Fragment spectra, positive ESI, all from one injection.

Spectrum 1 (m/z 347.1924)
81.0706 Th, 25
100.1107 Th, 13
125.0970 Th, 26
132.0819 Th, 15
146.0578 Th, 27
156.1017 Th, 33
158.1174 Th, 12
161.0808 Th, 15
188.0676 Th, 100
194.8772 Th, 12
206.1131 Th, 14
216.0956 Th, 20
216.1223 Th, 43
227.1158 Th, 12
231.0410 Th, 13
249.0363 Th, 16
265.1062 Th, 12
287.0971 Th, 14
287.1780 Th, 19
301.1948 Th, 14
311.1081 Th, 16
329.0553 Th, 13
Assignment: Small ions: 125.0970 C8H13O+, 100.1107 C6H14N+, 81.0706 C6H9+. No confident formula. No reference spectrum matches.

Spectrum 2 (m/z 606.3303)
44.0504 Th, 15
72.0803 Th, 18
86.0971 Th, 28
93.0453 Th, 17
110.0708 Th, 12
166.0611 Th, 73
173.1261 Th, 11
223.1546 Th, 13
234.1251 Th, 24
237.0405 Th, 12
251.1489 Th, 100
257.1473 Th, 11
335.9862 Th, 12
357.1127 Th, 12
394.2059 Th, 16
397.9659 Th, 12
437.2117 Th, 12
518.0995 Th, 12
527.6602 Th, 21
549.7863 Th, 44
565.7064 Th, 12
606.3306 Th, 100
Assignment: Small ions: 86.0971 C5H12N+, 72.0803 C4H10N+, 44.0504 C2H6N+. Often a marker: 86.0971 (leucine or isoleucine immonium); isomers are possible. No confident formula. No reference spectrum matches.

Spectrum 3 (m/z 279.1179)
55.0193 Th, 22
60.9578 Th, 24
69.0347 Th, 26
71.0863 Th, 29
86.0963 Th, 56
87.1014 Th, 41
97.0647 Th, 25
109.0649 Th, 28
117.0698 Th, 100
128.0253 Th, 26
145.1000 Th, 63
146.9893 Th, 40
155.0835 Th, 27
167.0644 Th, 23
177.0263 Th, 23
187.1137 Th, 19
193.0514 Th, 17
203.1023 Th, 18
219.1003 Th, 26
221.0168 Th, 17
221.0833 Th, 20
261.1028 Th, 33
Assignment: Small ions: 117.0698 C9H9+, 86.0963 C5H12N+, 71.0863 C5H11+. Often a marker: 86.0963 (leucine or isoleucine immonium); isomers are possible. No confident formula. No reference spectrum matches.

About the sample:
Organism: Homo sapiens
Instrument: 6545 Q-TOF LC/MS
Dataset: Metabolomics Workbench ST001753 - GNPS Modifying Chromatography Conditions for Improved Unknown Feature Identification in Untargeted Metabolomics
Keywords: GNPS
